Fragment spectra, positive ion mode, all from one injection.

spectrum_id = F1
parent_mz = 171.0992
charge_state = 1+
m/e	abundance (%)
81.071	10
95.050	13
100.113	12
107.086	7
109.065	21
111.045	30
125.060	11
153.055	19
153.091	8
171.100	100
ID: Low-mass fragments fit 125.060 C7H9O2+, 111.045 C6H7O2+, 95.050 C6H7O+. RT 3.0 min.

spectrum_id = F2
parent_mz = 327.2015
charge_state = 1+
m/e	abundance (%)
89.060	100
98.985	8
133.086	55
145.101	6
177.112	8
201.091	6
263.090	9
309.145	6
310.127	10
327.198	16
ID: [M+H]+ of C14H30O8; a weak lead is heptaethylene glycol, OCCOCCOCCOCCOCCOCCOCCO or something close to it. Confidence 0.68. RT 3.2 min.
Peak formulas, by exact mass: m/z 89.060 C4H9O2+; m/z 133.086 C6H13O3+; m/z 145.101 C11H13+; m/z 177.112 C8H17O4+
Ranked candidates for C14H30O8 [M+H]+: heptaethylene glycol, OCCOCCOCCOCCOCCOCCOCCO: 0.14; something else: 0.86

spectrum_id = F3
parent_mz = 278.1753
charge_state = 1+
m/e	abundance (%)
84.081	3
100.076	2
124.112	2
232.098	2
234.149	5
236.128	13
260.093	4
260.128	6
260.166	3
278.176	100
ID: C16H24NO3+; most likely C16H23NO3 as [M+H]+. No structure assigned. Confidence 0.76. RT 3.2 min.
Peak formulas, by exact mass: m/z 84.081 C5H10N+; m/z 100.076 C5H10NO+; m/z 124.112 C8H14N+; m/z 234.149 C14H20NO2+ loss of C2H4O; m/z 236.128 C13H18NO3+ loss of C3H6; m/z 278.176 precursor
Ranked candidates for C16H23NO3 [M+H]+: Grandisine A, CC1CC(=O)C2=C(O1)C1C(CCN3CCCC13)OC2C: 0.18; CC1CC2=C(C(=O)C3C(CCN4CCCC34)O2)C(C)O1: 0.08; something else: 0.74

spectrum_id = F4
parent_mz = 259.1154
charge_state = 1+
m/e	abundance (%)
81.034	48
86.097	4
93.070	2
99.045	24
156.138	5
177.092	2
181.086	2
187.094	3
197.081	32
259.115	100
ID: Best ion formula, uncertain: C10H20NaO6+. This ion alone may not settle the call. Confidence 0.88. RT 3.2 min.
Peak formulas, by exact mass: m/z 81.034 C5H5O+; m/z 99.045 C5H7O2+; m/z 181.086 C10H13O3+ loss of H7NaO3; m/z 187.094 C7H16NaO4+ loss of C3H4O2; m/z 259.115 precursor

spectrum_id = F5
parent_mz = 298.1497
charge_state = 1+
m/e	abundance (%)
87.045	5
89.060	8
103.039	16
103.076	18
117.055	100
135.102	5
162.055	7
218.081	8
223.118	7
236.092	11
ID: Tentatively COC(=O)COCCOCCOCCOCC(=O)O (C11H20O8, [M+NH4]+). Likely class: Carboxylic acids and derivatives. Confidence 0.56. RT 3.4 min.
Peak formulas, by exact mass: m/z 87.045 C4H7O2+; m/z 89.060 C4H9O2+; m/z 103.039 C4H7O3+; m/z 103.076 C5H11O2+; m/z 117.055 C5H9O3+; m/z 135.102 C6H15O3+; m/z 162.055 C9H8NO2+; m/z 223.118 C9H19O6+ loss of C2H5NO2
Ranked candidates for C11H20O8 [M+NH4]+: COC(=O)COCCOCCOCCOCC(=O)O: 0.56; something else: 0.44

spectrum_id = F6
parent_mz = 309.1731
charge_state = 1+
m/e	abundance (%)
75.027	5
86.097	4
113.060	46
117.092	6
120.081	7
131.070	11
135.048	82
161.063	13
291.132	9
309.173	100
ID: Best ion formula, uncertain: C14H29O5S+. Confidence 0.59. RT 3.4 min.
Peak formulas, by exact mass: m/z 75.027 C3H7S+; m/z 113.060 C6H9O2+; m/z 117.092 C6H13O2+; m/z 131.070 C6H11O3+; m/z 135.048 C5H11O2S+; m/z 161.063 C7H13O2S+; m/z 309.173 precursor

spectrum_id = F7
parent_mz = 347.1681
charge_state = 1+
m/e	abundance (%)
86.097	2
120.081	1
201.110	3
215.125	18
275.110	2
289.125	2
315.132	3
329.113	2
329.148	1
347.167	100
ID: Mass differences fit C5H8O4 to 215.125, C6H10O4 to 201.110. Low-mass fragments fit 120.081 C8H10N+, 86.097 C5H12N+. RT 3.4 min.

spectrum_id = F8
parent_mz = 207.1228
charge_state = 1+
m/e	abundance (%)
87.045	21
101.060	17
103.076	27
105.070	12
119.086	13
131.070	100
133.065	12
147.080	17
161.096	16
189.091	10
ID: Best ion formula, uncertain: C9H19O5+. Confidence 0.79. RT 3.4 min.
Peak formulas, by exact mass: m/z 87.045 C4H7O2+; m/z 101.060 C5H9O2+; m/z 103.076 C5H11O2+; m/z 105.070 C8H9+; m/z 131.070 C6H11O3+ loss of C3H8O2
Ranked candidates for C9H18O5 [M+H]+: 2-(2-hydroxypropoxy)propyl 2-hydroxypropanoate, CC(O)COC(C)COC(=O)C(C)O: 0.13; CC(O)COCC(C)OC(=O)C(C)O (in silico): 0.05; something else: 0.82

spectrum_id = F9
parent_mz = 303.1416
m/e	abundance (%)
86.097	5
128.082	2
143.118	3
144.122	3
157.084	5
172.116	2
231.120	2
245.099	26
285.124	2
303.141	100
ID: Mass differences fit C6H10O4 to 157.084. Low-mass fragments fit 143.118 C7H15N2O+, 128.082 C5H10N3O+, 86.097 C5H12N+. RT 3.5 min.

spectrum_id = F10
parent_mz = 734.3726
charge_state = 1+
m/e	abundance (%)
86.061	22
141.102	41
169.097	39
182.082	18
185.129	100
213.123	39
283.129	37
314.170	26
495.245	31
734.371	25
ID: Low-mass fragments fit 169.097 C8H13N2O2+, 141.102 C7H13N2O+, 86.061 C4H8NO+. RT 3.5 min.

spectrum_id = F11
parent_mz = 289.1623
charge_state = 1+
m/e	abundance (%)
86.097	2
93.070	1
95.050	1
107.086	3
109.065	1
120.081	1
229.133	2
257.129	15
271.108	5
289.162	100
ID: Low-mass fragments fit 120.081 C8H10N+, 109.065 C7H9O+, 107.086 C8H11+, 95.050 C6H7O+, 93.070 C7H9+, 86.097 C5H12N+. RT 3.5 min.

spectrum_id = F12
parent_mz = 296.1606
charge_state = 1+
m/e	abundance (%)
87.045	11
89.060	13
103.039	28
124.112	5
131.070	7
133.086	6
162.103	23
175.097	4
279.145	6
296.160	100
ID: Best ion formula, uncertain: C14H22N3O4+. This spectrum alone may not be enough to confirm it. Confidence 0.72. RT 3.5 min.
Peak formulas, by exact mass: m/z 87.045 C4H7O2+; m/z 103.039 C4H7O3+; m/z 124.112 C8H14N+; m/z 131.070 C6H11O3+; m/z 162.103 C9H12N3+; m/z 175.097 C8H15O4+; m/z 296.160 precursor
Ranked candidates for C14H18N2O4 [M+NH4]+: tyrosyl-proline, NC(Cc1ccc(O)cc1)C(=O)N1CCCC1C(=O)O: 0.10; prolyltyrosine, O=C(O)C(Cc1ccc(O)cc1)NC(=O)C1CCCN1: 0.03; something else: 0.87

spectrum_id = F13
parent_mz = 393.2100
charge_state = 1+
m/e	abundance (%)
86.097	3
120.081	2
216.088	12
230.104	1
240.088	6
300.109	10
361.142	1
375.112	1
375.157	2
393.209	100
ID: Low-mass fragments fit 120.081 C8H10N+, 86.097 C5H12N+. RT 3.5 min.

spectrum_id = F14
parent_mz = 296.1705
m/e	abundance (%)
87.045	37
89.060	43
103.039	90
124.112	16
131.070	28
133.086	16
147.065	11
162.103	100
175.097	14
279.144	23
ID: Composition C12H26NO7+; not identified further. Confidence 0.91. RT 3.5 min.
Peak formulas, by exact mass: m/z 87.045 C4H7O2+; m/z 89.060 C4H9O2+; m/z 103.039 C4H7O3+; m/z 131.070 C6H11O3+; m/z 133.086 C6H13O3+; m/z 147.065 C6H11O4+; m/z 175.097 C8H15O4+; m/z 279.144 C12H23O7+ loss of NH3

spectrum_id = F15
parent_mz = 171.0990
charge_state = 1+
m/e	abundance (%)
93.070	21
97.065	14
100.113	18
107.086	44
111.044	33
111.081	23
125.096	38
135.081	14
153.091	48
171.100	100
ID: Best ion formula, uncertain: C5H11N6O+. This spectrum alone may not be enough to confirm it. RT 3.5 min.

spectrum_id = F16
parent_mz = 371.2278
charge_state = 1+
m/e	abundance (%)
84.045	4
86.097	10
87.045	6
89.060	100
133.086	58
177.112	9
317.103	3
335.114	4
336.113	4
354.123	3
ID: Low-mass fragments fit 133.086 C6H13O3+, 89.060 C4H9O2+, 87.045 C4H7O2+. RT 3.6 min.

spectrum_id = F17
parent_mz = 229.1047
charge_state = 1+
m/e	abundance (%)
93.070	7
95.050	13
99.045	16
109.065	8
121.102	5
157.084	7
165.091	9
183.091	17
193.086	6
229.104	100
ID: Best ion formula, uncertain: C9H18NaO5+. This ion alone may not settle the call. Confidence 0.77. RT 3.6 min.
Peak formulas, by exact mass: m/z 93.070 C7H9+; m/z 95.050 C6H7O+; m/z 99.045 C5H7O2+; m/z 109.065 C7H9O+; m/z 121.102 C9H13+; m/z 157.084 C6H14NaO3+ loss of C3H4O2; m/z 229.104 precursor

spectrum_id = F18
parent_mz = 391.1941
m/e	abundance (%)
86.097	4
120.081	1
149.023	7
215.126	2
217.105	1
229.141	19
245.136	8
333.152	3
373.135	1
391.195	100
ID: Mass differences fit C6H10O4 to 245.136, C6H10O5 to 229.141. Low-mass fragments fit 120.081 C8H10N+, 86.097 C5H12N+. RT 3.7 min.

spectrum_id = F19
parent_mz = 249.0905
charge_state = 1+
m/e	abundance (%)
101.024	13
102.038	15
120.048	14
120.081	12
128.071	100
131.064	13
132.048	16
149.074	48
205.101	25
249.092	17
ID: Best ion formula, uncertain: C9H17N2O4S+. Confidence 0.65. RT 3.8 min.
Peak formulas, by exact mass: m/z 101.024 C4H5O3+; m/z 102.038 C4H8NS+; m/z 120.048 C4H10NOS+; m/z 120.081 C8H10N+; m/z 128.071 C6H10NO2+; m/z 131.064 C5H11N2S+; m/z 132.048 C5H10NOS+; m/z 149.074 C5H13N2OS+; m/z 205.101 C8H17N2O2S+ loss of CO2; m/z 249.092 precursor

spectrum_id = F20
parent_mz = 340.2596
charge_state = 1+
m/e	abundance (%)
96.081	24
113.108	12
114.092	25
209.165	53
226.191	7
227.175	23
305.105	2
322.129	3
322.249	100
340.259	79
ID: Tentatively O=C1CCCCCNC(=O)CCCCCNC(=O)CCCCCN1 (C18H33N3O3, [M+H]+). Likely class: Lactams. Confidence 0.69. RT 3.8 min.
Peak formulas, by exact mass: m/z 96.081 C6H10N+; m/z 113.108 C6H13N2+; m/z 114.092 C6H12NO+; m/z 209.165 C12H21N2O+; m/z 226.191 C12H24N3O+; m/z 227.175 C12H23N2O2+; m/z 322.249 C18H32N3O2+ loss of H2O; m/z 340.259 precursor
Ranked candidates: O=C1CCCCCNC(=O)CCCCCNC(=O)CCCCCN1 as [M+H]+: 0.69; 6-[6-(6-aminohexanoylamino)hexanoylamino]hexanoic acid, NCCCCCC(=O)NCCCCCC(=O)NCCCCCC(=O)O as [M+H-H2O]+: 0.03; something else: 0.28

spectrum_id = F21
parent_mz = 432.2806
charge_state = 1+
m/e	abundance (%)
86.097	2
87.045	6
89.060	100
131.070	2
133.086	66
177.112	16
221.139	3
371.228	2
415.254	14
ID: [M+NH4]+ of C18H38O10, probably Nonaethylene glycol, OCCOCCOCCOCCOCCOCCOCCOCCOCCO. Likely class: Organooxygen compounds. Confidence 0.88. RT 3.8 min.
Peak formulas, by exact mass: m/z 87.045 C4H7O2+; m/z 89.060 C4H9O2+ from *CCOCCO; m/z 133.086 C6H13O3+ from *CCOCCOCCO; m/z 177.112 C8H17O4+ from *CCOCCOCCOCCO; m/z 415.254 C18H39O10+ loss of NH3
Ranked candidates for C18H38O10 [M+NH4]+: Nonaethylene glycol, OCCOCCOCCOCCOCCOCCOCCOCCOCCO: 0.88; something else: 0.12

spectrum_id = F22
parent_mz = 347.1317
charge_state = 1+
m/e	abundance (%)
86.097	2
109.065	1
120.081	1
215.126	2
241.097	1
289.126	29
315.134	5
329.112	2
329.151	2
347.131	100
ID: C13H24NaO9+; most likely C13H24O9 as [M+Na]+. No structure assigned. This ion alone may not settle the call. Confidence 0.70. RT 3.8 min.
Peak formulas, by exact mass: m/z 215.126 C9H20NaO4+; m/z 289.126 C11H22NaO7+ loss of C2H2O2; m/z 347.131 precursor

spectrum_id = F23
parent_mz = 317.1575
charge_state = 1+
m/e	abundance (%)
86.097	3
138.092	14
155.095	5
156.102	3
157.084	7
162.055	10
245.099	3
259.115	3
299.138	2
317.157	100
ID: Low-mass fragments fit 156.102 C8H14NO2+, 138.092 C8H12NO+. RT 3.9 min.

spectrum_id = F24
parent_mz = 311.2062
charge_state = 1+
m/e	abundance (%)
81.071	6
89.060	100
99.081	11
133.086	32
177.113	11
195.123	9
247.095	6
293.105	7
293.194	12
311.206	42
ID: C14H31O7+; most likely C14H30O7 as [M+H]+. No structure assigned. Likely class: Organooxygen compounds. A better scan would help confirm this. Confidence 0.87. RT 3.9 min.
Peak formulas, by exact mass: m/z 81.071 C6H9+; m/z 89.060 C4H9O2+; m/z 99.081 C6H11O+; m/z 133.086 C6H13O3+; m/z 177.113 C8H17O4+; m/z 195.123 C8H19O5+; m/z 311.206 precursor

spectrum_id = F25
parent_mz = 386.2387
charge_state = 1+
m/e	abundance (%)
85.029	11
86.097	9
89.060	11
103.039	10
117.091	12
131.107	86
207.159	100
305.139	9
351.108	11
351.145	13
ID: C16H36NO9+; most likely C16H32O9 as [M+NH4]+. No structure assigned. Confidence 0.79. RT 3.9 min.
Peak formulas, by exact mass: m/z 85.029 C4H5O2+; m/z 89.060 C4H9O2+; m/z 103.039 C4H7O3+; m/z 117.091 C6H13O2+; m/z 131.107 C7H15O2+; m/z 207.159 C10H23O4+

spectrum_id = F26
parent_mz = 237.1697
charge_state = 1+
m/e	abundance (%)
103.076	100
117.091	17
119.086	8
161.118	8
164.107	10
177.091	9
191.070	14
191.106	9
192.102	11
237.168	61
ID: Ranked ion formulas (unconfirmed): C11H25O5+, score 0.41. Low-mass fragments fit 161.118 C8H17O3+, 117.091 C6H13O2+, 103.076 C5H11O2+. RT 3.9 min.

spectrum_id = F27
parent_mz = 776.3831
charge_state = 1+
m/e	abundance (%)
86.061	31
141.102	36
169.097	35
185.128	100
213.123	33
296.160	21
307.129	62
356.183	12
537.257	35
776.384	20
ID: Low-mass fragments fit 169.097 C8H13N2O2+, 141.102 C7H13N2O+, 86.061 C4H8NO+. RT 3.9 min.

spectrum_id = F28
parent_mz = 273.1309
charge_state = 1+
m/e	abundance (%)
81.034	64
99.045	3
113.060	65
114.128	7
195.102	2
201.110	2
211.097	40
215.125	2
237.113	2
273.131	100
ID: Best ion formula, uncertain: C11H22NaO6+. Confidence 0.59. RT 4.0 min.
Peak formulas, by exact mass: m/z 81.034 C5H5O+; m/z 99.045 C5H7O2+; m/z 113.060 C6H9O2+; m/z 273.131 precursor

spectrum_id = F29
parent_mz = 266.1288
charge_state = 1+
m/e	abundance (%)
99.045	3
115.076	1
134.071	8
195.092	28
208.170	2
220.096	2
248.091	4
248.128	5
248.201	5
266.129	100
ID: Best ion formula, uncertain: C16H16N3O+. This spectrum alone may not be enough to confirm it. Confidence 0.65. RT 4.0 min.
Peak formulas, by exact mass: m/z 134.071 C7H8N3+; m/z 195.092 C13H11N2+ loss of C3H5NO; m/z 266.129 precursor

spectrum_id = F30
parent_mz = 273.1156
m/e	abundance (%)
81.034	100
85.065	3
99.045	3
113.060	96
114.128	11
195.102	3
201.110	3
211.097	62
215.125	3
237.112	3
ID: Low-mass fragments fit 113.060 C6H9O2+. RT 4.0 min.

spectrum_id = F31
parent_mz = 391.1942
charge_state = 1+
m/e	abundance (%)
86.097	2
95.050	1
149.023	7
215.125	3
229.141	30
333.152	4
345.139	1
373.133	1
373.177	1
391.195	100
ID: C16H32NaO9+; most likely C16H32O9 as [M+Na]+. No structure assigned. Confidence 0.83. RT 4.1 min.
Peak formulas, by exact mass: m/z 149.023 C8H5O3+; m/z 215.125 C9H20NaO4+; m/z 229.141 C10H22NaO4+; m/z 333.152 C13H26NaO8+ loss of C3H6O; m/z 391.195 precursor

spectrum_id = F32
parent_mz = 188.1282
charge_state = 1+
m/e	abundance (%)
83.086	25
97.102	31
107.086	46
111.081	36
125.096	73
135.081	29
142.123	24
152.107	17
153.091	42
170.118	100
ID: Tentatively 9-amino-9-oxononanoic acid, NC(=O)CCCCCCCC(=O)O (C9H17NO3, [M+H]+). Likely class: Fatty Acyls. Confidence 0.52. RT 4.1 min.
Peak formulas, by exact mass: m/z 83.086 C6H11+; m/z 97.102 C7H13+ loss of C2H5NO3; m/z 107.086 C8H11+ loss of CH7NO3; m/z 111.081 C7H11O+ loss of C2H7NO2; m/z 125.096 C8H13O+ loss of CH5NO2; m/z 135.081 C9H11O+ loss of 2 H2O + NH3; m/z 142.123 C8H16NO+ loss of CH2O2; m/z 152.107 C9H14NO+ loss of 2 H2O; m/z 153.091 C9H13O2+ loss of H2O + NH3; m/z 170.118 C9H16NO2+ loss of H2O
Ranked candidates for C9H17NO3 [M+H]+: 9-amino-9-oxononanoic acid, NC(=O)CCCCCCCC(=O)O: 0.52; 8-amino-7-oxononanoic acid, CC(N)C(=O)CCCCCC(=O)O: 0.07; 8-amino-2-methyl-8-oxooctanoic acid, CC(CCCCCC(N)=O)C(=O)O: 0.05; something else: 0.36

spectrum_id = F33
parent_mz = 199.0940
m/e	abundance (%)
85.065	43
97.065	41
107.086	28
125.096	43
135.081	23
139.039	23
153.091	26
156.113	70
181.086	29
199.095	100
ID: Best ion formula, uncertain: C6H11N6O2+. A better scan would help confirm this. Much of the strong signal is not assigned to this ion. RT 4.2 min.

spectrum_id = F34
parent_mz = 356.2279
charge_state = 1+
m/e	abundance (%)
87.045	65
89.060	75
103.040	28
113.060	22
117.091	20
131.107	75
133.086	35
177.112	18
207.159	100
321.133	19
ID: C15H34NO8+; most likely C15H30O8 as [M+NH4]+. No structure assigned. Confidence 0.81. RT 4.2 min.
Peak formulas, by exact mass: m/z 87.045 C4H7O2+; m/z 89.060 C4H9O2+; m/z 103.040 C4H7O3+; m/z 113.060 C6H9O2+; m/z 117.091 C6H13O2+; m/z 131.107 C7H15O2+; m/z 133.086 C6H13O3+; m/z 177.112 C8H17O4+; m/z 207.159 C10H23O4+

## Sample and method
Source given for the study: environmental samples
Instrument: Q Exactive
Study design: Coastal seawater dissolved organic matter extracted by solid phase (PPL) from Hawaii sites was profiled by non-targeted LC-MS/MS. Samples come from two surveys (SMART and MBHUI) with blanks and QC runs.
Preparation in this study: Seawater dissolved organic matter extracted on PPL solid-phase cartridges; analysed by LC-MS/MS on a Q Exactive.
Extract: PPL solid phase extraction
Material: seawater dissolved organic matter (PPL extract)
Setting: coastal survey (SMART)
Study: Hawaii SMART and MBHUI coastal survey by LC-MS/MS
